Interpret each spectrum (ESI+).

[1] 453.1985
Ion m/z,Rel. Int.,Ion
55.055,3,C4H7+
87.044,3,C4H7O2+
89.060,3,
111.044,9,C6H7O2+
137.021,3,C5H6NaO3+
155.070,21,C8H11O3+
156.074,3,
173.081,17,C8H13O4+
174.084,4,
193.083,11,C9H14NaO3+
198.053,3,C10H9NNaO2+
211.060,21,C10H11O5+
212.064,4,
217.107,19,C10H17O5+
218.111,5,
240.160,5,C13H22NO3+
248.126,3,C12H19NNaO3+
265.128,8,
290.137,17,C14H21NNaO4+
291.141,4,
413.267,3,
421.174,4,C22H26N2NaO5+ loss of CH4O
433.208,6,
434.211,5,
435.189,7,C23H28N2NaO5+ loss of H2O
436.193,3,
437.203,9,
453.200,100,C23H30N2NaO6+ (precursor)
Result: C23H30N2NaO6+; most likely C23H30N2O6 as [M+Na]+. No structure assigned. This ion alone may not settle the call. (p = 0.88). RT = 861 s

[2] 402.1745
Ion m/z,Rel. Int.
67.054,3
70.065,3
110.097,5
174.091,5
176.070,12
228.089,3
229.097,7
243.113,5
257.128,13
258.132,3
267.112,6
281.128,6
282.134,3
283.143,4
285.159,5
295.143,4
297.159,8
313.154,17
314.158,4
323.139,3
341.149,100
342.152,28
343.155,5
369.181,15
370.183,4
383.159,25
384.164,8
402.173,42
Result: Best ion formula, uncertain: C21H25N2O6+. What was isolated is the M+1 isotope of that ion. (p = 0.72). RT = 864 s

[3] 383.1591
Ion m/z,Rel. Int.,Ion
67.055,7,C5H7+
95.049,3,C6H7O+
108.081,3,C7H10N+
110.096,9,C7H12N+
130.065,3,C9H8N+
160.076,25,C10H10NO+
174.091,22,C11H12NO+
201.101,2,C12H13N2O+
225.102,2,C14H13N2O+
226.144,3,
227.118,2,C14H15N2O+
228.089,2,
229.097,5,C13H13N2O2+
238.143,2,
239.117,5,C15H15N2O+
241.134,6,C15H17N2O+
267.112,9,C16H15N2O2+
267.148,4,C17H19N2O+
269.164,5,C17H21N2O+
279.149,4,C18H19N2O+
281.128,4,C17H17N2O2+
281.164,5,C18H21N2O+
295.144,7,C18H19N2O2+ loss of C3H4O3
323.139,8,C19H19N2O3+ loss of C2H4O2
324.142,2,
353.185,11,
367.201,18,
383.158,100,C21H23N2O5+ (precursor)
Result: C21H23N2O5+; most likely C21H22N2O5 as [M+H]+. No structure assigned. A better scan would help confirm this. (p = 0.77). RT = 865 s

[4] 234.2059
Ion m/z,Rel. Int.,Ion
56.050,6,C3H6N+
57.070,3,C4H9+
58.066,4,C3H8N+
60.045,1,
71.086,3,C5H11+
74.060,7,C3H8NO+
86.060,1,
88.076,5,C4H10NO+
104.071,12,C4H10NO2+
105.073,1,
118.086,3,C5H12NO2+
122.081,7,C4H12NO3+
133.104,1,
135.083,1,
171.120,2,
186.185,34,C11H24NO+ loss of CH4O2
187.188,4,
191.143,1,
216.196,1,
234.206,100,C12H28NO3+ (precursor)
Result: [M+H]+ of C12H27NO3; best candidate, uncertain: N,N-bis(2-hydroxyethyl)octan-1-amine oxide, CCCCCCCC[N+]([O-])(CCO)CCO. Class: Organonitrogen compounds. (p = 0.51). RT = 865 s.
Possible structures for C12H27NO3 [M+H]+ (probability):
N,N-bis(2-hydroxyethyl)octan-1-amine oxide, CCCCCCCC[N+]([O-])(CCO)CCO (51%)
CCCCC(CC)C[N+]([O-])(CCO)CCO (in silico) (3%)
none of these (46%)

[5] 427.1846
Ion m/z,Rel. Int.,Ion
86.060,1,C4H8NO+
176.071,2,C10H10NO2+
178.050,1,C9H8NO3+
188.071,2,C11H10NO2+
236.128,1,C13H18NO3+
238.109,2,C15H14N2O+•
238.144,1,C13H20NO3+
239.117,1,C15H15N2O+
262.110,1,C17H14N2O+•
263.118,6,C17H15N2O+
265.097,2,C16H13N2O2+
279.113,1,C17H15N2O2+
292.157,6,C19H20N2O+•
293.160,1,
297.123,9,C17H17N2O3+
298.127,2,
307.107,1,C18H15N2O3+
309.159,2,C19H21N2O2+
311.139,1,C18H19N2O3+
339.133,2,C19H19N2O4+ loss of C4H8O2
351.171,3,C21H23N2O3+ loss of C2H4O3
367.165,2,C21H23N2O4+ loss of C2H4O2
383.159,2,C21H23N2O5+ loss of C2H4O
395.159,2,C22H23N2O5+ loss of CH4O
399.192,3,C22H27N2O5+ loss of CO
411.153,3,C22H23N2O6+ loss of CH4
412.163,1,C22H24N2O6+•
427.186,100,C23H27N2O6+ (precursor)
Result: C23H27N2O6+; most likely C23H26N2O6 as [M+H]+. No structure assigned. (p = 0.85). RT = 866 s

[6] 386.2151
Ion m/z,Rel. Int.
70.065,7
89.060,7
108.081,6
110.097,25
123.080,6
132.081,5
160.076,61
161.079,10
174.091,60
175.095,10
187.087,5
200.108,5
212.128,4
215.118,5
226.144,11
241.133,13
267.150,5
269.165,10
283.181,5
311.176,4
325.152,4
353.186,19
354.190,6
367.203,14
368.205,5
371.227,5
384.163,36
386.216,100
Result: The ion is C22H29N2O4+. What was isolated is the M+1 isotope of that ion. (p = 0.98). RT = 868 s

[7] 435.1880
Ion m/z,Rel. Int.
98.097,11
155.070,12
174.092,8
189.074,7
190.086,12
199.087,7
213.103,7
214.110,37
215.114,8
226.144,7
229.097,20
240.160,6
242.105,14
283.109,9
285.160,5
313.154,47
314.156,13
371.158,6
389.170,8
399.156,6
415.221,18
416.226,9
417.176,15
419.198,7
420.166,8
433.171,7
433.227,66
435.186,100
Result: Losses from the precursor: H2O to 417.176. Low-mass fragments fit 98.097 C6H12N+. RT = 868 s

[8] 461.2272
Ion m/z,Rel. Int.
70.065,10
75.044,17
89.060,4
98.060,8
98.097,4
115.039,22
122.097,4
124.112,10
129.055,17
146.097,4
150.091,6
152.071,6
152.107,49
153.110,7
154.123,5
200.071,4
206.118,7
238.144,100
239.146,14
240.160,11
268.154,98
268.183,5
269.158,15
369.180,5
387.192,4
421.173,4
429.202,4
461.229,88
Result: Low-mass fragments fit 124.112 C8H14N+, 115.039 C5H7O3+, 98.060 C5H8NO+, 75.044 C3H7O2+, 70.065 C4H8N+. RT = 868 s

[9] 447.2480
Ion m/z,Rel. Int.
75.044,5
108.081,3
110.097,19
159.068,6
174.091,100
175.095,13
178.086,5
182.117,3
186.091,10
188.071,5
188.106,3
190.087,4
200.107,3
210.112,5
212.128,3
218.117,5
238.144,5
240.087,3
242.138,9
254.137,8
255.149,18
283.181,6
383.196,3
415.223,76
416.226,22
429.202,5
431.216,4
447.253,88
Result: Losses from the precursor: CH4O to 415.223. Low-mass fragments fit 110.097 C7H12N+. RT = 869 s

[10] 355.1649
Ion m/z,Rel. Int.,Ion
117.070,3,
130.065,3,
134.096,4,C9H12N+
144.081,100,C10H10N+
145.084,10,
158.096,16,C11H12N+
162.092,4,C10H12NO+
180.102,4,C10H14NO2+
192.102,2,
194.118,6,C11H16NO2+
210.113,3,
212.128,37,C11H18NO3+
213.131,5,
215.081,5,C12H11N2O2+
224.128,22,C12H18NO3+
225.131,3,
237.102,8,C15H13N2O+
238.106,3,
283.144,5,C17H19N2O2+ loss of C3H4O2
295.143,8,C18H19N2O2+ loss of C2H4O2
308.164,3,
320.163,2,
323.103,5,
323.175,2,
337.193,3,
338.172,5,
353.186,8,
355.166,16,C20H23N2O4+ (precursor)
Result: Best ion formula, uncertain: C20H23N2O4+. (p = 0.64). RT = 874 s

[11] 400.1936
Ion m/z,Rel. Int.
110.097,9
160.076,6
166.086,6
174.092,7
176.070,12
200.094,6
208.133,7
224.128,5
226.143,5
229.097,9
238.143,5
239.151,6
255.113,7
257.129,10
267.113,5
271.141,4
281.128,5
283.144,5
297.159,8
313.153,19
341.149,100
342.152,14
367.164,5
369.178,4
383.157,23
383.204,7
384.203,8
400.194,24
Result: Best ion formula, uncertain: C22H27N2O5+. What was isolated is the M+1 isotope of that ion. (p = 0.72). RT = 875 s

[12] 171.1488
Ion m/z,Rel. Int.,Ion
55.055,3,C4H7+
72.045,47,C3H6NO+ loss of C6H13N
73.048,2,
83.086,13,C6H11+ loss of C3H8N2O
88.953,3,
89.071,69,C3H9N2O+ loss of C6H10
90.074,2,
148.977,4,
153.066,2,
171.149,100,C9H19N2O+ (precursor)
Result: C9H19N2O+; most likely C9H18N2O as [M+H]+. No structure assigned. (p = 0.89). RT = 875 s.
Possible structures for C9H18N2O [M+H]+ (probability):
3-Cyclohexyl-1,1-dimethylurea, CN(C)C(=O)NC1CCCCC1 (14%)
none of these (86%)

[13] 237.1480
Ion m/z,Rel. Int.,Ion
56.050,6,
85.028,2,C4H5O2+
89.060,10,
93.070,4,C7H9+
99.044,3,C5H7O2+
104.071,29,
105.073,3,
107.086,3,C8H11+
109.065,4,C7H9O+
121.065,5,C8H9O+
131.085,2,C10H11+
133.086,3,
133.104,4,
135.081,4,C9H11O+
135.116,2,C10H15+
137.060,6,C8H9O2+
139.075,3,C8H11O2+ loss of C6H10O
151.075,2,C9H11O2+ loss of C5H10O
159.117,19,C12H15+ loss of C2H6O3
160.120,2,
163.075,6,C10H11O2+ loss of C4H10O
171.119,3,
173.132,2,C13H17+ loss of CH2O2 + H2O
177.127,6,C12H17O+ loss of C2H4O2
181.086,12,C10H13O3+ loss of C4H8
219.137,7,C14H19O2+ loss of H2O
235.209,2,
237.148,100,C14H21O3+ (precursor)
Result: C14H21O3+; most likely C14H20O3 as [M+H]+. No structure assigned. (p = 0.83). RT = 876 s

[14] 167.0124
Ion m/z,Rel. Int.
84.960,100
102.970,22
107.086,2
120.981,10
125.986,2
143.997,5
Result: Likely inorganic or metal-containing ion. (p = 0.80). RT = 877 s

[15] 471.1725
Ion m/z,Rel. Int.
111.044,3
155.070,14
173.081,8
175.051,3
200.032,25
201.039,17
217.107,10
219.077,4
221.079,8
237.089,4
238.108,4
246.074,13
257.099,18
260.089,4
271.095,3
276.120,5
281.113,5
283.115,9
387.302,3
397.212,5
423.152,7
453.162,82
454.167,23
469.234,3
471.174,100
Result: Losses from the precursor: H2O to 453.162. Candidate ion formulas, none certain: C19H27N4O10+, score 0.16. RT = 877 s

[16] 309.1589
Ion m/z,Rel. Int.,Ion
59.049,1,
101.060,1,
293.128,22,C18H17N2O2+ loss of CH4
294.134,10,
295.138,2,
307.235,1,
309.160,100,C19H21N2O2+ (precursor)
Result: Best ion formula, uncertain: C19H21N2O2+. (p = 0.65). RT = 878 s

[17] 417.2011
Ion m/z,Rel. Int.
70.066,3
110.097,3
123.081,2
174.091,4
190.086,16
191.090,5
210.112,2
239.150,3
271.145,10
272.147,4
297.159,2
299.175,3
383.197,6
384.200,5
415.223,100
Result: Best ion formula, uncertain: C22H29N2O6+. This ion alone may not settle the call. RT = 879 s

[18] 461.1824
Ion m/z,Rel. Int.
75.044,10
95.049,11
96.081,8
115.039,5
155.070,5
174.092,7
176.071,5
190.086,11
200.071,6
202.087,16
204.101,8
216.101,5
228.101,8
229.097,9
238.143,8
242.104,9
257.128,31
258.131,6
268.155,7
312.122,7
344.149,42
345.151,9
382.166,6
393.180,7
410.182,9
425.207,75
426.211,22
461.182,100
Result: Losses from the precursor: HCl to 425.207. Low-mass fragments fit 115.039 C5H7O3+, 96.081 C6H10N+, 75.044 C3H7O2+. RT = 879 s

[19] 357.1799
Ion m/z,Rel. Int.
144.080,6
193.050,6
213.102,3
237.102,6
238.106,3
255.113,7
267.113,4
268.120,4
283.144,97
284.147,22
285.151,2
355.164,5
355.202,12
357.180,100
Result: Low-mass fragments fit 144.080 C10H10N+. Candidate ion formulas, none certain: C20H25N2O4+, score 0.11. RT = 880 s

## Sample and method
Sample origin: Mitragyna speciosa
Instrument: Q Exactive Plus
Sample metadata: material: leaf; strain: red vein; method: positive mode, Q Exactive Plus
Study: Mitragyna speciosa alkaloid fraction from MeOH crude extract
